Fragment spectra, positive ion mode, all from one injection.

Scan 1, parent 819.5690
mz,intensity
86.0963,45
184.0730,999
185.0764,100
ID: Ion formula probably C47H81NO8P+. The spectrum may be mixed. Retention time: 1115 s. Collision energy 27.5.

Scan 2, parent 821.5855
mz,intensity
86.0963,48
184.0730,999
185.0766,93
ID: Ion formula probably C47H83NO8P+. The spectrum may be mixed. Retention time: 1109 s. Collision energy 27.5.

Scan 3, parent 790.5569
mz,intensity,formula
86.0963,48,C5H12N+
184.0731,999,
185.0766,394,
186.0775,354,
187.0808,56,
605.5491,113,C39H73O4+
ID: C42H81NO10P+; most likely C42H80NO10P as [M+H]+. No structure assigned. (p = 0.90) The spectrum may be mixed. Retention time: 1121 s. Collision energy 27.5.

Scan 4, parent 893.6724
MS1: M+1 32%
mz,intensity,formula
60.0811,46,C3H10N+
81.0699,41,C6H9+
95.0854,53,C7H11+
102.1276,999,C6H16N+
651.5336,268,
ID: Ion formula probably C51H94N2O8P+. Retention time: 1110 s. Collision energy 27.5.

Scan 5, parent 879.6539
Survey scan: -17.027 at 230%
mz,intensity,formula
57.0702,99,C4H9+
71.0857,91,C5H11+
81.0698,84,C6H9+
85.1012,62,C6H13+
88.1120,999,C5H14N+
91.0542,70,C7H7+
93.0700,91,C7H9+
95.0855,116,C7H11+
97.1012,72,C7H13+
105.0698,61,C8H9+
109.1011,66,C8H13+
117.0697,57,C9H9+
119.0854,63,C9H11+
131.0854,58,C10H11+
184.0730,70,
341.3047,74,C21H41O3+
651.5329,911,
652.5343,67,
ID: A weak lead: PC 42:6, C50H88NO8P, [M+NH4]+. Another ion of the same compound would help confirm this. (p = 0.51). Retention time: 1111 s. Collision energy 27.5.

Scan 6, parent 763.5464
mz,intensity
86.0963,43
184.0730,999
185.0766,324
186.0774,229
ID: Ion formula probably C44H77NO7P+. What was isolated is the M+1 isotope of that ion. (p = 0.76) The spectrum may be mixed. Retention time: 1108 s. Collision energy 27.5.

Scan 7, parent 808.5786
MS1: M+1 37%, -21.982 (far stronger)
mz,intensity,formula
81.0698,39,
86.0963,309,C5H12N+
95.0852,45,C7H11+
146.9815,999,C2H5NaO4P+
184.0730,310,
465.2366,48,C23H39NaO6P+
603.5346,192,C39H71O4+
625.5153,478,
749.5076,79,C41H75NaO8P+
ID: C44H84NNaO8P+; most likely C44H84NO8P as [M+Na]+. No structure assigned. Class: Glycerophospholipids. (p = 0.72). Retention time: 1119 s. Collision energy 27.5.

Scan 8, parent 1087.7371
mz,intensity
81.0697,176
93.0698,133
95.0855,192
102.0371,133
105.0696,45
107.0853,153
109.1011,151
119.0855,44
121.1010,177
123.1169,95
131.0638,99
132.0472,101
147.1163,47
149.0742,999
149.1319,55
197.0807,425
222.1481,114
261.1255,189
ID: Fragments with one fitting formula: 149.1319 C11H17+, 123.1169 C9H15+, 121.1010 C9H13+, 109.1011 C8H13+, 107.0853 C8H11+, 95.0855 C7H11+, 93.0698 C7H9+, 81.0697 C6H9+. No confident formula. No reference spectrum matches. Retention time: 1108 s. Collision energy 27.5.

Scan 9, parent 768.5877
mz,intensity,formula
57.0702,180,C4H9+
67.0543,132,C5H7+
69.0699,85,C5H9+
71.0855,199,C5H11+
81.0698,201,C6H9+
83.0854,134,C6H11+
85.1011,131,C6H13+
91.0541,126,C7H7+
93.0698,103,C7H9+
95.0854,262,C7H11+
105.0698,114,C8H9+
109.1010,154,C8H13+
119.0854,107,C9H11+
133.1009,90,C10H13+
184.0730,473,
203.1792,85,C15H23+
239.2361,102,C16H31O+
627.5334,999,C41H71O4+
ID: Ion formula probably C44H83NO7P+. Class: Glycerophospholipids. A better scan would help confirm this. (p = 0.83) The spectrum may be mixed. Retention time: 1110 s. Collision energy 27.5.

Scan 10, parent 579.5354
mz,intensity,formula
55.0545,38,
57.0702,937,C4H9+
67.0544,205,C5H7+
69.0700,200,C5H9+
71.0856,999,C5H11+
81.0698,535,C6H9+
83.0855,420,C6H11+
85.1011,695,C6H13+
95.0855,761,C7H11+
97.1012,358,C7H13+
99.1166,97,C7H15+
109.1011,492,C8H13+
111.1168,168,C8H15+
123.1164,336,C9H15+
137.1322,121,C10H17+
239.2365,130,C16H31O+
267.2674,82,C18H35O+
579.5341,723,C37H71O4+ precursor
ID: C37H71O4+; most likely C37H72O5 as [M+H-H2O]+. No structure assigned. (p = 0.86). Retention time: 1120 s. Collision energy 27.5.

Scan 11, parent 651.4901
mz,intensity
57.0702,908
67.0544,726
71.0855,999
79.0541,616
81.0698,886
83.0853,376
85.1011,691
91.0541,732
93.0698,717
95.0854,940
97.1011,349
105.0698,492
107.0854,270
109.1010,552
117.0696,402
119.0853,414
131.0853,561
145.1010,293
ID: Fragments with one fitting formula: 145.1010 C11H13+, 131.0853 C10H11+, 119.0853 C9H11+, 117.0696 C9H9+, 109.1010 C8H13+, 107.0854 C8H11+, 105.0698 C8H9+, 97.1011 C7H13+, 95.0854 C7H11+, 93.0698 C7H9+, 91.0541 C7H7+, 85.1011 C6H13+, 83.0853 C6H11+, 81.0698 C6H9+, 79.0541 C6H7+, 71.0855 C5H11+, 67.0544 C5H7+, 57.0702 C4H9+. Often a marker: 91.0541 (benzyl or tropylium); isomers are possible. Formula candidates: C49H63+ (score 0.31, explains 100%). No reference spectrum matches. The spectrum may be mixed. Retention time: 1113 s. Collision energy 27.5.

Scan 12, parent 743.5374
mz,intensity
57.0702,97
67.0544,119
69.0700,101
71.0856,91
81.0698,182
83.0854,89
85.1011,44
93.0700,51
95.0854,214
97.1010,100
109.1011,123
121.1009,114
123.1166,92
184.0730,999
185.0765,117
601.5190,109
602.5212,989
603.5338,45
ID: Ion formula probably C41H77NO8P+. What was isolated is the M+1 isotope of that ion. (p = 0.88). Retention time: 1119 s. Collision energy 27.5.

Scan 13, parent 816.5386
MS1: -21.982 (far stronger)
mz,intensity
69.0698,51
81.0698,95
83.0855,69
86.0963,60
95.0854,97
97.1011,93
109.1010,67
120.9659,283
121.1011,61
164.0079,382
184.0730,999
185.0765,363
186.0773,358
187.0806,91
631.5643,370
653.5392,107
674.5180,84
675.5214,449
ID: Precursor loses C2H8NO4P to 675.5214. Fragments with one fitting formula: 121.1011 C9H13+, 109.1010 C8H13+, 97.1011 C7H13+, 95.0854 C7H11+, 86.0963 C5H12N+, 83.0855 C6H11+, 81.0698 C6H9+, 69.0698 C5H9+. No confident formula. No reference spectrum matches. Retention time: 1113 s. Collision energy 27.5.

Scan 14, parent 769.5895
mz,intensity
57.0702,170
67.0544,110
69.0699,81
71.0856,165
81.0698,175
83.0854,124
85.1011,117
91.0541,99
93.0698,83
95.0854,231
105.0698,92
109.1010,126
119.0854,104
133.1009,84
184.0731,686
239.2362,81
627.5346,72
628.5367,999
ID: Ion formula probably C44H83NO7P+. What was isolated is the M+1 isotope of that ion. (p = 0.83) The spectrum may be mixed. Retention time: 1111 s. Collision energy 27.5.

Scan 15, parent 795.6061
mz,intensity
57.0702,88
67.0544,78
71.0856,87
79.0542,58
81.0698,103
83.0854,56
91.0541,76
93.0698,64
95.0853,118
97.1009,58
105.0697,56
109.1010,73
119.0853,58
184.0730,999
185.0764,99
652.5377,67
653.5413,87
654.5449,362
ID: Probably PC O-38:5, C46H84NO7P, as [M+H]+. What was isolated is the M+1 isotope of that ion. (p = 0.77) The spectrum may be mixed. Retention time: 1116 s. Collision energy 27.5.

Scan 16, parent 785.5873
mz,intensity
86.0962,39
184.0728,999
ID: Probably PC 36:3, C44H82NO8P, as [M+H]+. What was isolated is the M+1 isotope of that ion. (p = 0.82). Retention time: 1114 s. Collision energy 27.5.

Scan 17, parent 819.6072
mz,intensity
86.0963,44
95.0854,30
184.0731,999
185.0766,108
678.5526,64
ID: Ion formula probably C48H85NO7P+. What was isolated is the M+1 isotope of that ion. (p = 0.77) The spectrum may be mixed. Retention time: 1114 s. Collision energy 27.5.

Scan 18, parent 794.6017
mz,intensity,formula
57.0702,216,C4H9+
67.0544,175,C5H7+
71.0856,238,C5H11+
79.0541,150,C6H7+
81.0698,235,C6H9+
83.0854,128,C6H11+
85.1011,155,C6H13+
91.0540,164,C7H7+
93.0698,167,C7H9+
95.0854,267,C7H11+
97.1010,99,C7H13+
105.0697,117,C8H9+
109.1011,149,C8H13+
119.0853,130,C9H11+
131.0853,110,C10H11+
184.0730,999,
652.5342,113,
653.5406,901,
ID: C46H85NO7P+; most likely C46H84NO7P as [M+H]+. No structure assigned. Class: Glycerophospholipids. A better scan would help confirm this. (p = 0.77) The spectrum may be mixed. Retention time: 1116 s. Collision energy 27.5.

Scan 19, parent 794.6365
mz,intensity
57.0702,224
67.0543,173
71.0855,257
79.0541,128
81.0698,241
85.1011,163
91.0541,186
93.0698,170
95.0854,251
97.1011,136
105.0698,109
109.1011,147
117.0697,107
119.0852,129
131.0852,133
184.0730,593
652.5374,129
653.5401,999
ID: Fragments with one fitting formula: 131.0852 C10H11+, 119.0852 C9H11+, 117.0697 C9H9+, 109.1011 C8H13+, 105.0698 C8H9+, 97.1011 C7H13+, 95.0854 C7H11+, 93.0698 C7H9+, 91.0541 C7H7+, 85.1011 C6H13+, 81.0698 C6H9+, 79.0541 C6H7+, 71.0855 C5H11+, 67.0543 C5H7+, 57.0702 C4H9+. Often a marker: 91.0541 (benzyl or tropylium); isomers are possible. No confident formula. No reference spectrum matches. The spectrum may be mixed. Retention time: 1111 s. Collision energy 27.5.

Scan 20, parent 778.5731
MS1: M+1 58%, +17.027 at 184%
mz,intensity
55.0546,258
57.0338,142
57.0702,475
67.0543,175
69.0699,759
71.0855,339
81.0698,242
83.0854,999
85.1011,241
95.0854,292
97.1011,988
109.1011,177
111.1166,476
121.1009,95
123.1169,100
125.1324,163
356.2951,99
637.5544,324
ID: Precursor loses C2H8NO4P to 637.5544. Fragments with one fitting formula: 125.1324 C9H17+, 123.1169 C9H15+, 121.1009 C9H13+, 111.1166 C8H15+, 109.1011 C8H13+, 97.1011 C7H13+, 95.0854 C7H11+, 85.1011 C6H13+, 83.0854 C6H11+, 81.0698 C6H9+, 71.0855 C5H11+, 69.0699 C5H9+, 67.0543 C5H7+, 57.0702 C4H9+, 57.0338 C3H5O+, 55.0546 C4H7+. No confident formula. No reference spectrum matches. Retention time: 1111 s. Collision energy 27.5.

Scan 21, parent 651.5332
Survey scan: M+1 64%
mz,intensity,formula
57.0702,994,C4H9+
67.0543,853,C5H7+
71.0855,997,C5H11+
79.0541,585,C6H7+
81.0698,877,C6H9+
83.0854,316,C6H11+
85.1011,616,C6H13+
91.0540,739,C7H7+
93.0698,631,C7H9+
95.0855,999,C7H11+
97.1010,385,C7H13+
105.0698,456,C8H9+
109.1011,592,C8H13+
117.0697,399,C9H9+
119.0853,490,C9H11+
123.1166,281,C9H15+
131.0851,494,C10H11+
651.5302,423,C43H71O4+ precursor
ID: Ion formula probably C43H71O4+. Retention time: 1117 s. Collision energy 27.5.

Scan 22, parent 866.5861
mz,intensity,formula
57.0702,286,C4H9+
67.0543,296,C5H7+
69.0699,269,C5H9+
71.0855,262,C5H11+
81.0699,639,C6H9+
83.0854,368,C6H11+
91.0540,300,C7H7+
93.0698,281,C7H9+
95.0854,796,C7H11+
97.1010,419,C7H13+
109.1012,446,C8H13+
119.0854,332,C9H11+
133.1011,249,C10H13+
184.0730,260,
341.3041,245,C21H41O3+
395.3519,999,C25H47O3+
652.5371,267,
681.5814,934,C45H77O4+
ID: Ion formula probably C46H86NNaO10P+. Another ion of the same compound would help confirm this. (p = 0.73). Retention time: 1115 s. Collision energy 27.5.

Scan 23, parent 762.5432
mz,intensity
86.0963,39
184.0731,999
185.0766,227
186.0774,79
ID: Ion formula probably C44H77NO7P+. (p = 0.78) The spectrum may be mixed. Retention time: 1107 s. Collision energy 27.5.

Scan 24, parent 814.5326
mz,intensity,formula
86.0963,59,C5H12N+
184.0730,999,
185.0766,391,
186.0774,317,
187.0808,58,
ID: Ion formula probably C45H78NNaO8P+. (p = 0.78) The spectrum may be mixed. Retention time: 1107 s. Collision energy 27.5.

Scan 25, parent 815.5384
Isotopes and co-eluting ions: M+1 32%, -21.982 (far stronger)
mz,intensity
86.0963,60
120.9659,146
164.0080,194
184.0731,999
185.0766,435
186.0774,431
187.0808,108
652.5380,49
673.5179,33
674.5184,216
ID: Ion formula probably C45H78NNaO8P+. What was isolated is the M+1 isotope of that ion. (p = 0.76). Retention time: 1110 s. Collision energy 27.5.

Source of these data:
Instrument: Thermo Q Exactive Orbitrap
This injection: method: positive mode; run type: pooled QC; material: Heart; chromatography: Reversed phase; Imtakt Cadenza CD-C18 (150 x 2.1mm, 3um); treatment: High Fat Diet; sample source: Heart
Data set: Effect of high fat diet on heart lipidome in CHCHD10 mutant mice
